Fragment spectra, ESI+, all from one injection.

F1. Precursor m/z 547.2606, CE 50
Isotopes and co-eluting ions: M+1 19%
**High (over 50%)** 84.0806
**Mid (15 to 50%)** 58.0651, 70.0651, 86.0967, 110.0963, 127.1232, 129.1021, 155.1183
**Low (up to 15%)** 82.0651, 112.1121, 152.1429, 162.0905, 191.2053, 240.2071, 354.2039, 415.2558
Low-mass fragments fit 152.1429 C10H18N+, 129.1021 C6H13N2O+, 127.1232 C7H15N2+, 112.1121 C7H14N+, 110.0963 C7H12N+, 86.0967 C5H12N+, 84.0806 C5H10N+, 82.0651 C5H8N+, 70.0651 C4H8N+, 58.0651 C3H8N+. Formula candidates: C20H41N6NaO8P+, score 0.25. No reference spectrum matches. Retention 12.6 min.

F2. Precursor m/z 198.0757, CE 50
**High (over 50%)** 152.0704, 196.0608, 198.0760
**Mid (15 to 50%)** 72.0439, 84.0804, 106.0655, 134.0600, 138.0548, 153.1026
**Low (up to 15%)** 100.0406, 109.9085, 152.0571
Ion C9H12NO4+, likely [M+H]+ of C9H11NO4; structure open. Estimated probability 0.82. Retention 12.6 min.
Fragment ions: 72.0439 C3H6NO+ | 84.0804 C5H10N+ | 106.0655 C7H8N+ | 134.0600 C8H8NO+ | 138.0548 C7H8NO2+ | 152.0704 C8H10NO2+ | 198.0760 C9H12NO4+ precursor
Possible structures for C9H11NO4 [M+H]+ (probability): dopa, NC(Cc1ccc(O)c(O)c1)C(=O)O: 24% | 2-(4-hydroxy-3,5-dimethyl-6-oxo-1H-pyridin-2-yl)acetic acid, Cc1c(O)nc(CC(=O)O)c(C)c1O: 4% | 3, 4 Dihydroxy phenyl alanine, CC(Nc1ccc(O)c(O)c1)C(=O)O: 3% | not listed: 69%

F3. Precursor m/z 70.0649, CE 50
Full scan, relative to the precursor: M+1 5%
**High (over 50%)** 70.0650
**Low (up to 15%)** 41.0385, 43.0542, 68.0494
Ion formula C4H8N+; adduct and structure open. Possibly formed in the source. Estimated probability 0.99. Retention 12.6 min.
Fragment ions: 41.0385 C3H5+ | 43.0542 C3H7+ | 70.0650 C4H8N+ precursor

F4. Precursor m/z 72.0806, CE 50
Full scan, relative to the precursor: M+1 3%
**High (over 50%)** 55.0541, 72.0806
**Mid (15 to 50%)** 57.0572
Ion formula C4H10N+; adduct and structure open. Estimated probability 1.00. Retention 12.6 min.
Fragment ions: 55.0541 C4H7+ | 72.0806 C4H10N+ precursor

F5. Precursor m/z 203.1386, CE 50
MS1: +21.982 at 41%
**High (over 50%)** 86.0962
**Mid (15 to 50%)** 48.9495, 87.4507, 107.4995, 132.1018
Ion C9H19N2O3+, likely [M+H]+ of C9H18N2O3; structure open. Likely class: Carboxylic acids and derivatives. Estimated probability 0.83. Retention 12.6 min.
Fragment ions: 86.0962 C5H12N+ | 132.1018 C6H14NO2+
Possible structures for C9H18N2O3 [M+H]+ (probability): Ala-Leu, CC(C)CC(NC(=O)C(C)N)C(=O)O: 37% | Leu-ala, CC(C)CC(N)C(=O)NC(C)C(=O)O: 8% | Ala-Ile, CCC(C)C(NC(=O)C(C)N)C(=O)O: 6% | H-Beta-Ala-Leu-OH, CC(C)CC(NC(=O)CCN)C(=O)O: 3% | not listed: 46%

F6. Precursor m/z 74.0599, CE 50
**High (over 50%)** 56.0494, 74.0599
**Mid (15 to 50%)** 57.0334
Ion C3H8NO+, likely [M+H]+ of C3H7NO; structure open. Estimated probability 0.89. Retention 12.7 min.
Fragment ions: 56.0494 C3H6N+ | 57.0334 C3H5O+ | 74.0599 C3H8NO+ precursor
Possible structures for C3H7NO [M+H]+ (probability): Aminoacetone, CC(=O)CN: 39% | Propanamide, CCC(N)=O: 9% | 2-aminoprop-2-en-1-ol, C=C(N)CO: 3% | not listed: 49%

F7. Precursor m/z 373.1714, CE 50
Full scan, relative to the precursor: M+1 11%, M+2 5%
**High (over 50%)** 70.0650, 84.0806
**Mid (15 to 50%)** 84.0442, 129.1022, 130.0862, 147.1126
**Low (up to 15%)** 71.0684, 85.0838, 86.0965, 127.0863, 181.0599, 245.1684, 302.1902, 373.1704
Ion C15H25N4O7+, likely [M+H]+ of C15H24N4O7; structure open. Estimated probability 0.87. Retention 12.7 min.
Fragment ions: 70.0650 C4H8N+ | 84.0442 C4H6NO+ | 84.0806 C5H10N+ | 86.0965 C5H12N+ | 127.0863 C6H11N2O+ | 129.1022 C6H13N2O+ | 130.0862 C6H12NO2+ | 147.1126 C6H15N2O2+ | 181.0599 C8H9N2O3+ | 373.1704 C15H25N4O7+ precursor
Possible structures for C15H24N4O7 [M+H]+ (probability): PyroGlu-Asp-Lys, NCCCCC(NC(=O)C(CC(=O)O)NC(=O)C1CCC(=O)N1)C(=O)O: 17% | not listed: 83%

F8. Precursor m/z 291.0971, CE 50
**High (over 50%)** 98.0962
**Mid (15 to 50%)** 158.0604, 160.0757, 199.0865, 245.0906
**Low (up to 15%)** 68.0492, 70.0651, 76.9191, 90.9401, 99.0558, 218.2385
Tentative composition C14H15N2O5+. Retention 12.7 min.

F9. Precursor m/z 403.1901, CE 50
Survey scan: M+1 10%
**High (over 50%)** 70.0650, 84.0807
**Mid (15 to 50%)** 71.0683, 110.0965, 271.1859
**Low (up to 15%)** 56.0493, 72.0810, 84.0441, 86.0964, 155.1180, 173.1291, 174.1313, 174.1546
Low-mass fragments fit 155.1180 C8H15N2O+, 110.0965 C7H12N+, 86.0964 C5H12N+, 84.0807 C5H10N+, 84.0441 C4H6NO+, 72.0810 C4H10N+, 70.0650 C4H8N+, 56.0493 C3H6N+. Formula candidates: C13H28N6NaO7+, score 0.16. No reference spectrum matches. Retention 12.7 min.

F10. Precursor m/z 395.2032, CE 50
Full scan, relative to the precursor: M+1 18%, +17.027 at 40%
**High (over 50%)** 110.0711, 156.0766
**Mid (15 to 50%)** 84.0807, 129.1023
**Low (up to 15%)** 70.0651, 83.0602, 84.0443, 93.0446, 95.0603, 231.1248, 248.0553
Ion C17H27N6O5+, likely [M+H-H2O]+ of C17H28N6O6; structure open. Estimated probability 0.84. Retention 12.7 min.
Fragment ions: 70.0651 C4H8N+ | 83.0602 C4H7N2+ | 84.0443 C4H6NO+ | 84.0807 C5H10N+ | 93.0446 C5H5N2+ | 95.0603 C5H7N2+ | 110.0711 C5H8N3+ | 129.1023 C6H13N2O+ | 156.0766 C6H10N3O2+ | 248.0553 C12H10NO5+
Possible structures for C17H26N6O5 [M+H]+ (probability): NCCCCC(NC(=O)C1CCC(=O)N1)C(=O)NC(Cc1cnc[nH]1)C(=O)O (in silico): 9% | PyroGlu-His-Lys, NCCCCC(NC(=O)C(Cc1cnc[nH]1)NC(=O)C1CCC(=O)N1)C(=O)O: 3% | not listed: 88%

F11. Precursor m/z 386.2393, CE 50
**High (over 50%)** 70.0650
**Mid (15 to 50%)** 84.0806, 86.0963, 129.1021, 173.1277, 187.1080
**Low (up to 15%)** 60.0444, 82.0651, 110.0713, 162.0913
Ion C17H32N5O5+, likely [M+H]+ of C17H31N5O5; structure open. Likely class: Polypeptides. Estimated probability 0.89. The spectrum may be mixed. Retention 12.7 min.
Fragment ions: 60.0444 C2H6NO+ | 70.0650 C4H8N+ | 82.0651 C5H8N+ | 84.0806 C5H10N+ | 86.0963 C5H12N+ | 110.0713 C5H8N3+ | 129.1021 C6H13N2O+ | 162.0913 C10H12NO+ | 173.1277 C8H17N2O2+ | 187.1080 C8H15N2O3+
Possible structures for C17H31N5O5 [M+H]+ (probability): CC(N)C(=O)NC(CCCCN)C(=O)N1CCCC1C(=O)NC(C)C(=O)O (in silico): 7% | CC(NC(=O)C1CCCN1C(=O)C(C)NC(=O)C(N)CCCCN)C(=O)O (in silico): 3% | not listed: 90%

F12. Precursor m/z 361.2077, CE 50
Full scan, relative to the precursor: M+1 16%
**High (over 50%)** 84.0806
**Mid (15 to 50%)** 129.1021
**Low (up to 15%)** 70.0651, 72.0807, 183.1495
Tentatively Lys-Val-Asp, CC(C)C(NC(=O)C(N)CCCCN)C(=O)NC(CC(=O)O)C(=O)O or a related isomer (C15H28N4O6, [M+H]+). Estimated probability 0.52. Retention 12.7 min.
Fragment ions: 70.0651 C4H8N+ | 72.0807 C4H10N+ | 84.0806 C5H10N+ | 129.1021 C6H13N2O+ | 183.1495 C10H19N2O+
Possible structures for C15H28N4O6 [M+H]+ (probability): Lys-Val-Asp, CC(C)C(NC(=O)C(N)CCCCN)C(=O)NC(CC(=O)O)C(=O)O: 46% | not listed: 54%

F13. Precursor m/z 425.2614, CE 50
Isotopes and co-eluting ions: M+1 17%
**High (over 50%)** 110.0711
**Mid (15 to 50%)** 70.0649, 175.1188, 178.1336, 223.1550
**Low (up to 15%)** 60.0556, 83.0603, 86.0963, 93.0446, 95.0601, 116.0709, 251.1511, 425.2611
Tentatively CC(C)CC(NC(=O)C(N)Cc1cnc[nH]1)C(=O)NC(CCCN=C(N)N)C(=O)O or a related isomer (C18H32N8O4, [M+H]+). Likely class: Polypeptides. Estimated probability 0.53. Retention 12.7 min.
Fragment ions: 70.0649 C4H8N+ | 83.0603 C4H7N2+ | 86.0963 C5H12N+ | 93.0446 C5H5N2+ | 95.0601 C5H7N2+ | 110.0711 C5H8N3+ | 116.0709 C5H10NO2+ | 175.1188 C6H15N4O2+ | 178.1336 C10H16N3+ | 223.1550 C11H19N4O+ | 425.2611 C18H33N8O4+ precursor
Possible structures for C18H32N8O4 [M+H]+ (probability): CC(C)CC(NC(=O)C(N)Cc1cnc[nH]1)C(=O)NC(CCCN=C(N)N)C(=O)O: 17% | histidylisoleucylarginine, CCC(C)C(NC(=O)C(N)Cc1cnc[nH]1)C(=O)NC(CCCN=C(N)N)C(=O)O: 11% | not listed: 72%

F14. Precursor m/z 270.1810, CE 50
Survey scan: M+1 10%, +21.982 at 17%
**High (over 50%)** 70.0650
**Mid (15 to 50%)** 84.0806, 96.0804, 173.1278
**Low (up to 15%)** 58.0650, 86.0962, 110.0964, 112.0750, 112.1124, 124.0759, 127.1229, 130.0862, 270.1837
Tentative composition C13H24N3O3+. Estimated probability 0.70. Retention 12.7 min.
Fragment ions: 58.0650 C3H8N+ | 70.0650 C4H8N+ | 84.0806 C5H10N+ | 86.0962 C5H12N+ | 96.0804 C6H10N+ | 110.0964 C7H12N+ | 112.0750 C6H10NO+ | 112.1124 C7H14N+ | 124.0759 C7H10NO+ | 127.1229 C7H15N2+ | 130.0862 C6H12NO2+ | 173.1278 C8H17N2O2+ | 270.1837 C13H24N3O3+ precursor

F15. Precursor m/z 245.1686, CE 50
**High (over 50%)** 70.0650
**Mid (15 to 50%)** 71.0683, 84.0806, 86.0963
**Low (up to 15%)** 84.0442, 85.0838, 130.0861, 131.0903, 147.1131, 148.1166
Ion C11H22N3O3+, likely [M+H]+ of C11H21N3O3; structure open. Likely class: Carboxylic acids and derivatives. What was isolated is the M+1 isotope of that ion. Estimated probability 0.84. The spectrum may be mixed. Retention 12.7 min.

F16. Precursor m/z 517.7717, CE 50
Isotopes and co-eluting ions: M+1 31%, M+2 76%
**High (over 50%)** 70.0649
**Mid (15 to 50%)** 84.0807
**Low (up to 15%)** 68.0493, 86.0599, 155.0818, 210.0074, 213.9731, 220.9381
Low-mass fragments fit 86.0599 C4H8NO+, 84.0807 C5H10N+, 70.0649 C4H8N+, 68.0493 C4H6N+. Formula: undetermined. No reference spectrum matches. Retention 12.7 min.

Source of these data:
Species: Escherichia coli
MS platform: Thermo Orbitrap Exploris 240
Sample metadata: dose: 4x MIC; material: culture supernatant; strain: clinical isolate; time: 0 h
Title: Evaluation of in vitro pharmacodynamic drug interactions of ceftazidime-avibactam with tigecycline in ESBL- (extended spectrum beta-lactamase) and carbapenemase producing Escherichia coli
